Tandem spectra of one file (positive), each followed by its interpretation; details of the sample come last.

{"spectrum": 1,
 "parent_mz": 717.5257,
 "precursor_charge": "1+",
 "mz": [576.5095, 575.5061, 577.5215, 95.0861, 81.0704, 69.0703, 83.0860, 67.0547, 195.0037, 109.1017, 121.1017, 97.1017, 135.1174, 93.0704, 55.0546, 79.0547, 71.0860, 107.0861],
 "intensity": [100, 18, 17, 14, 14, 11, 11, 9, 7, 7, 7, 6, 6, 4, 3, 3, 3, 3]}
Composition C39H75NO8P+; not identified further. The selected precursor is its M+1 isotope peak. RT 633 s. Collision energy 35.

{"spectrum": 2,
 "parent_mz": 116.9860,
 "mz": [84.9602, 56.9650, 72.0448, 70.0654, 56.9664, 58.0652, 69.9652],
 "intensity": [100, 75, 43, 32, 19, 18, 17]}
Likely inorganic or metal-containing ion. This scan alone may not settle the call. (p = 0.78). RT 633 s. Collision energy 35.

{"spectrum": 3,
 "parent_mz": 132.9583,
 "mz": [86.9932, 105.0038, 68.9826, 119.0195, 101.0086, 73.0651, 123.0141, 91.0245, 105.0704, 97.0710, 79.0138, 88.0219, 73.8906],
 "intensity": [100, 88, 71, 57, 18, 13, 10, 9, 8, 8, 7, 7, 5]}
No annotation. RT 635 s. Collision energy 35.

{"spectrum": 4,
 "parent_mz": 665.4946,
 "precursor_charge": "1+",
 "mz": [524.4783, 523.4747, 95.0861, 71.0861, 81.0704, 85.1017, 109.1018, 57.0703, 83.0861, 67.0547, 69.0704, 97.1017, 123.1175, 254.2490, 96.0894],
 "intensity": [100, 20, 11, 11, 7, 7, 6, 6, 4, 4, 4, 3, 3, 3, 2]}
Composition C35H71NO8P+; not identified further. The selected precursor is its M+1 isotope peak. RT 636 s. Collision energy 35.

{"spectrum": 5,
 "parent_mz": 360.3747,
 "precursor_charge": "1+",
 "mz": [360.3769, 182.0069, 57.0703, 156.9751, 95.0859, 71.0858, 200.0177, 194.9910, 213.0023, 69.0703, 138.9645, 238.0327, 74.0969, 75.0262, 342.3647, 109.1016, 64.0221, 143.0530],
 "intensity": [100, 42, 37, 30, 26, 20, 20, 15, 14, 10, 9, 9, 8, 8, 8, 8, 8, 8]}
Tentative composition C22H48NO2+. The selected precursor is its M+2 isotope peak. The spectrum may be mixed. RT 631 s. Collision energy 35.

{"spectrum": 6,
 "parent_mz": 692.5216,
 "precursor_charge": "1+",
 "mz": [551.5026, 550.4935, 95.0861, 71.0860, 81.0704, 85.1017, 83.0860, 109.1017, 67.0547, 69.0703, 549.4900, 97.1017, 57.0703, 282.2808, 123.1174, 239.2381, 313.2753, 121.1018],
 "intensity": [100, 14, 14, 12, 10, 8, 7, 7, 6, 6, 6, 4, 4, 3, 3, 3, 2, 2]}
Composition C37H75NO8P+; not identified further. RT 631 s. Collision energy 35.

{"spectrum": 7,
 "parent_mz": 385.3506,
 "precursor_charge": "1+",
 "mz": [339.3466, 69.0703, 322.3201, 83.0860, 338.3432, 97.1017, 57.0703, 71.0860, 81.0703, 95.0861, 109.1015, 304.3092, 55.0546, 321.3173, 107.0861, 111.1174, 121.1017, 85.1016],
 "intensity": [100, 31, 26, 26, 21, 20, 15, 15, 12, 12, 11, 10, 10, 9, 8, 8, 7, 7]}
Ion C23H46NO3+, likely [M+H]+ of C23H45NO3; structure open. The selected precursor is its M+1 isotope peak. (p = 0.91). RT 636 s. Collision energy 35.

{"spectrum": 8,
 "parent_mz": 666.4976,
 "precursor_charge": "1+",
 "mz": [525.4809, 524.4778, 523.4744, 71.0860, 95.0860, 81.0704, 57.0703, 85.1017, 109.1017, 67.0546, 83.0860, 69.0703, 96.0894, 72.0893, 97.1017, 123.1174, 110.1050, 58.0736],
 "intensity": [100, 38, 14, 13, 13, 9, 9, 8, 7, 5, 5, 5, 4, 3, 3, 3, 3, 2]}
Tentative composition C35H71NO8P+. Likely class: Glycerophospholipids. The selected precursor is its M+2 isotope peak. (p = 0.88). RT 631 s. Collision energy 35.

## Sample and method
Sample origin: Vibrio cholerae
Acquired on: Thermo Fusion Orbitrap
Material: bacterial cells
Method: rp pos
Strain: N16961 background
Study: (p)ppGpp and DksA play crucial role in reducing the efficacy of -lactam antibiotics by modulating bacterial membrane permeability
